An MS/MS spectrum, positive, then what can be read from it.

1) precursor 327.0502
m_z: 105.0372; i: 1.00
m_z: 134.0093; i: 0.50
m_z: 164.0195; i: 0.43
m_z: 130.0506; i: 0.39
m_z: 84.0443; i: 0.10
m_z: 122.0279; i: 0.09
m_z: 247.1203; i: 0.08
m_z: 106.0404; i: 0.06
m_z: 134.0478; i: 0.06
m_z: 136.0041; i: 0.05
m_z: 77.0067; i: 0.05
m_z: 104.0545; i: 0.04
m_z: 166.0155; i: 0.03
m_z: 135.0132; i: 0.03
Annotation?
Tentatively CC(=O)NC(CSC(S)=NCCC[S+](C)[O-])C(=O)O (C10H18N2O4S3, [M+H]+). Elutes at 105 s.
Possible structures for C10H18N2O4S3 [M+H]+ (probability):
CC(=O)NC(CSC(S)=NCCC[S+](C)[O-])C(=O)O 0.61
not listed 0.39
Peak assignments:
164.0195 C5H10NOS2+ (loss of C5H9NO3S)
134.0093 C4H8NS2+ (loss of C6H11NO4S)
130.0506 C5H8NO3+ (loss of C5H11NOS3)
122.0279 C3H8NO2S+
105.0372 C4H9OS+
84.0443 C4H6NO+
77.0067 C2H5OS+

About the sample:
Organism: Homo sapiens
MS platform: maXis
Treatment: before probiotic supplement
Clinical group: pregnant
Material: urine
Method: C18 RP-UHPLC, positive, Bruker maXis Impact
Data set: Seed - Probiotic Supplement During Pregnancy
